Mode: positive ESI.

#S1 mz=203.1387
86.0969[100] [C5H12N+]
84.0829[41]
120.0799[27]
130.0641[25]
116.0717[24] [C5H10NO2+ (C4H9NO lost)]
175.1200[24]
158.0909[17]
110.0240[12] [C5H4NO2+ (C4H15NO lost)]
130.0888[12]
176.1222[9]
110.0574[8]
157.0781[8]
113.1051[8]
85.0390[7] [C3H5N2O+]
91.0551[7] [C7H7+]
98.0249[7]
141.1036[7]
141.0637[6]
81.0157[6]
87.1002[6]
100.0232[6]
131.0904[6]
-> Likely formula C9H18N2O3 ([M+H]+, ion C9H19N2O3+). Class: Carboxylic acids and derivatives. A better scan would help confirm this. It comes off at 63 s.
Possible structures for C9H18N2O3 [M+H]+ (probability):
  Ala-Ile, CCC(C)C(NC(=O)C(C)N)C(=O)O, p=0.22
  Ala-Leu, CC(C)CC(NC(=O)C(C)N)C(=O)O, p=0.04
  not listed, p=0.74

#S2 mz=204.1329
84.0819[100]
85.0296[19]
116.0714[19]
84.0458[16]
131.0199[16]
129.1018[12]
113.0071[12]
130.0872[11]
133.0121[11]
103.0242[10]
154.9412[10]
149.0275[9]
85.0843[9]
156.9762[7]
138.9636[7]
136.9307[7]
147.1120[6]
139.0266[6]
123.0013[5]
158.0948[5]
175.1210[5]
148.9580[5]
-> No annotation. It comes off at 46 s.

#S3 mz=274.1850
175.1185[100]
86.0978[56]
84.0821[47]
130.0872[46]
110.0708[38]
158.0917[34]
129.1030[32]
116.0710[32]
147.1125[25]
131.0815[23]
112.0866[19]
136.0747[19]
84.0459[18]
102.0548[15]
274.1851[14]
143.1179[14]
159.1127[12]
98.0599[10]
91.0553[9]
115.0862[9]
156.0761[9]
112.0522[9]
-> Fragments with one fitting formula: 147.1125 C6H15N2O2+, 116.0710 C5H10NO2+, 115.0862 C5H11N2O+, 110.0708 C5H8N3+, 102.0548 C4H8NO2+, 98.0599 C5H8NO+. Possible markers: 110.0708 (histidine immonium). It comes off at 65 s.

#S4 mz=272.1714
175.1187[100] [C6H15N4O2+ (C5H7NO lost)]
116.0706[49] [C5H10NO2+]
112.0869[35] [C5H10N3+]
272.1708[34] [precursor]
158.0911[32]
255.1447[25] [C11H19N4O3+ (NH3 lost)]
110.0714[19] [C5H8N3+]
213.1231[18] [C10H17N2O3+ (CH5N3 lost)]
195.1118[14] [C8H13N5O+•]
130.0968[12] [C5H12N3O+]
238.1196[10]
84.0811[9] [C5H10N+]
98.0602[9] [C5H8NO+]
196.0967[9]
156.0776[8] [C6H10N3O2+]
157.1093[8] [C6H13N4O+]
129.1021[7]
176.1223[6]
84.0460[6]
111.0753[6]
117.0732[5]
192.1120[5]
-> [M+H]+ of C11H21N5O3; probably Prolylarginine, N=C(N)NCCCC(NC(=O)C1CCCN1)C(=O)O or a near isomer. Class: Carboxylic acids and derivatives. It comes off at 52 s.
Possible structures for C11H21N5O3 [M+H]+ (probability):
  NC(N)=NCCCC(N)C(=O)N1CCCC1C(=O)O, p=0.21
  Prolylarginine, N=C(N)NCCCC(NC(=O)C1CCCN1)C(=O)O, p=0.06
  not listed, p=0.73

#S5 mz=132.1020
86.0971[100] [C5H12N+ (CH2O2 lost)]
84.0818[80] [C5H10N+ (CH4O2 lost)]
118.9208[10]
88.0234[7]
128.9850[6]
92.8990[6]
85.0840[5]
90.0557[5] [C3H8NO2+ (C3H6 lost)]
-> Ion formula probably C6H14NO2+. The call may need more than this one scan. It comes off at 44 s.
Possible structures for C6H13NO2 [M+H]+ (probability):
  Leucine, CC(C)CC(N)C(=O)O, p=0.09
  Norleucine, CCCCC(N)C(=O)O, p=0.03
  Isoleucine, CCC(C)C(N)C(=O)O, p=0.03
  not listed, p=0.85

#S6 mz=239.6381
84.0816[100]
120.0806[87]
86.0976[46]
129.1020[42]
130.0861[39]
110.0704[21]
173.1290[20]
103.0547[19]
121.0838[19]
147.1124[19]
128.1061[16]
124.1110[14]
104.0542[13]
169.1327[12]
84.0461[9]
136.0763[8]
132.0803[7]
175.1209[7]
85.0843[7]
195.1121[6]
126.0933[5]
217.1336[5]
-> Unknown. It comes off at 104 s.

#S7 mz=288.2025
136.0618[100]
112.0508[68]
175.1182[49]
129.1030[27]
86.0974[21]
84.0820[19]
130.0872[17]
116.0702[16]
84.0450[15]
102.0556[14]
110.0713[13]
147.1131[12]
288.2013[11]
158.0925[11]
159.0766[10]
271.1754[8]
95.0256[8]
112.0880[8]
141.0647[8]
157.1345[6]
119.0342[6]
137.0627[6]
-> Fragments with one fitting formula: 159.0766 C6H11N2O3+, 158.0925 C6H12N3O2+, 147.1131 C6H15N2O2+, 112.0508 C4H6N3O+, 110.0713 C5H8N3+, 84.0450 C4H6NO+. Possible markers: 84.0450 (glutamate or glutamine fragment). It comes off at 69 s.

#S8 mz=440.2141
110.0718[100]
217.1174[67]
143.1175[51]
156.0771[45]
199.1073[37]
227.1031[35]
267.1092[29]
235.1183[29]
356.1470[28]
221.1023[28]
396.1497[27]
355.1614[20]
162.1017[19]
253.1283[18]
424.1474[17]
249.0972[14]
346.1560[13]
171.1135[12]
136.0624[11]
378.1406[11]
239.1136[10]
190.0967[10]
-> Fragments with one fitting formula: 171.1135 C8H15N2O2+, 156.0771 C6H10N3O2+. Candidate ion formulas, none certain: C19H30N5O7+, score 0.13. It comes off at 114 s.

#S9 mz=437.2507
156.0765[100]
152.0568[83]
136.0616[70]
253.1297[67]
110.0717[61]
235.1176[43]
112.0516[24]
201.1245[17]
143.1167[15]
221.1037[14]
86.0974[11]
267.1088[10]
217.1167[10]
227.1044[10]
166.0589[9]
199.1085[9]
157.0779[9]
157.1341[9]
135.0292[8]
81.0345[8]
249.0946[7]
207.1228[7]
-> Fragments with one fitting formula: 157.1341 C8H17N2O+, 156.0765 C6H10N3O2+, 110.0717 C5H8N3+. Possible markers: 110.0717 (histidine immonium). It comes off at 109 s.

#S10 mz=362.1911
215.1377[100]
86.0973[98] [C5H12N+]
197.1283[50] [C10H17N2O2+]
102.0559[45] [C4H8NO2+]
217.0822[44] [C8H13N2O5+]
84.0452[36] [C4H6NO+]
130.0504[35] [C5H8NO3+]
129.0662[29] [C5H9N2O2+]
129.1032[25]
152.0564[22] [C4H10NO5+]
148.0609[22] [C5H10NO4+]
183.1140[22] [C9H15N2O2+]
249.1072[22]
181.0607[21] [C8H9N2O3+]
187.1454[17]
170.1172[17] [C9H16NO2+]
88.0409[15]
141.1030[14] [C7H13N2O+]
120.0792[14]
155.1158[14]
147.0768[14] [C5H11N2O3+]
201.1247[14]
-> Ion formula probably C15H28N3O7+. A better scan would help confirm this. It comes off at 78 s.
Possible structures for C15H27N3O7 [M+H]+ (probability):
  Leu-Thr-Glu, CC(C)CC(N)C(=O)NC(C(=O)NC(CCC(=O)O)C(=O)O)C(C)O, p=0.05
  Ile-Glu-Thr, CCC(C)C(N)C(=O)NC(CCC(=O)O)C(=O)NC(C(=O)O)C(C)O, p=0.04
  Leu-Glu-Thr, CC(C)CC(N)C(=O)NC(CCC(=O)O)C(=O)NC(C(=O)O)C(C)O, p=0.04
  Ile-Thr-Glu, CCC(C)C(N)C(=O)NC(C(=O)NC(CCC(=O)O)C(=O)O)C(C)O, p=0.03
  Thr-Ile-Glu, CCC(C)C(NC(=O)C(N)C(C)O)C(=O)NC(CCC(=O)O)C(=O)O, p=0.03
  not listed, p=0.81

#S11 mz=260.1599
84.0454[100] [C4H6NO+]
86.0971[86] [C5H12N+]
197.1280[49] [C10H17N2O2+ (CH5NO2 lost)]
132.1026[42] [C6H14NO2+]
242.1489[32]
83.0603[27] [C4H7N2+]
129.0659[27] [C5H9N2O2+]
120.0805[24]
84.0816[23] [C5H10N+]
196.1441[18] [C10H18N3O+ (CH2O2 + H2O lost)]
130.0875[12]
129.1032[9]
102.0540[8]
116.0699[8] [C5H10NO2+]
175.1187[7]
103.0553[7] [C8H7+]
136.0751[6] [C8H10NO+]
198.1323[6]
85.0508[6]
243.1411[5]
141.0655[5] [C6H9N2O2+]
158.0938[5]
-> [M+H]+ of C11H21N3O4; a weak lead is Gln-Leu, CC(C)CC(NC(=O)C(N)CCC(N)=O)C(=O)O or something close to it. Class: Carboxylic acids and derivatives. It comes off at 93 s.
Possible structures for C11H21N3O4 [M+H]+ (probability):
  Gln-Leu, CC(C)CC(NC(=O)C(N)CCC(N)=O)C(=O)O, p=0.53
  Gln-Ile, CCC(C)C(NC(=O)C(N)CCC(N)=O)C(=O)O, p=0.05
  not listed, p=0.42

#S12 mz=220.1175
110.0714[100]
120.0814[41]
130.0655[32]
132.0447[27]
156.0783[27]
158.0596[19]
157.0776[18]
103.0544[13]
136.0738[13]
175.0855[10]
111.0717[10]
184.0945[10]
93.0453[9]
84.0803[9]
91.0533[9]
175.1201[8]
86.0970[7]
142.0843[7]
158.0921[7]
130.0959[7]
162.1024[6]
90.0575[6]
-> The ion is C9H18NO5+. It comes off at 101 s.

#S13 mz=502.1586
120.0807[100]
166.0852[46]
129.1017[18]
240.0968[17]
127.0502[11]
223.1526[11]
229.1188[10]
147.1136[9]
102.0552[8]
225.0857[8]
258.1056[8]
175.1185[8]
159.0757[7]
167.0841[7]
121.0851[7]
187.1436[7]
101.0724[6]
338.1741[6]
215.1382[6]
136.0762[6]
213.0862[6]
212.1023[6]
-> Fragments with one fitting formula: 136.0762 C8H10NO+, 127.0502 C5H7N2O2+, 102.0552 C4H8NO2+. It comes off at 87 s.

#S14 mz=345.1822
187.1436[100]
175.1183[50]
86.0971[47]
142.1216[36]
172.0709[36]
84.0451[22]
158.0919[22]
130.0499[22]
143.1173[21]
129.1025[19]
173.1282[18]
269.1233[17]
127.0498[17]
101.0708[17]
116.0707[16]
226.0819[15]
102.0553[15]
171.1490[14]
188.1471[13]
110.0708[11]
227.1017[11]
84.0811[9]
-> Fragments with one fitting formula: 130.0499 C5H8NO3+, 127.0498 C5H7N2O2+, 116.0707 C5H10NO2+, 110.0708 C5H8N3+, 102.0553 C4H8NO2+, 101.0708 C4H9N2O+, 86.0971 C5H12N+, 84.0811 C5H10N+, 84.0451 C4H6NO+. Possible markers: 86.0971 (leucine or isoleucine immonium), 84.0451 (glutamate or glutamine fragment). It comes off at 70 s.

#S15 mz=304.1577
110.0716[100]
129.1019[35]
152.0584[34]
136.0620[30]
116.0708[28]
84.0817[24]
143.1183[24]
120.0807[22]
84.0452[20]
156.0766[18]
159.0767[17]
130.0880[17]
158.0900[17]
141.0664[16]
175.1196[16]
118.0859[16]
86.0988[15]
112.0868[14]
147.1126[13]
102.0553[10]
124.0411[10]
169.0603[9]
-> Fragments with one fitting formula: 147.1126 C6H15N2O2+, 136.0620 C5H6N5+, 118.0859 C5H12NO2+, 116.0708 C5H10NO2+, 112.0868 C5H10N3+, 110.0716 C5H8N3+, 102.0553 C4H8NO2+, 84.0452 C4H6NO+. Possible markers: 136.0620 (protonated adenine), 110.0716 (histidine immonium), 84.0452 (glutamate or glutamine fragment). It comes off at 72 s.

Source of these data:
Organism: Kyphosus cinerascens
MS platform: maXis
Preparation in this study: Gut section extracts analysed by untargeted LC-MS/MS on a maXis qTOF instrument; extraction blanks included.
Treatment: wild diet
Material: pyloric caeca
Setting: wild-caught
Title: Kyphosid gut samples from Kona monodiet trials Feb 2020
Tags: fish, seaweed, digestion, metabolomics
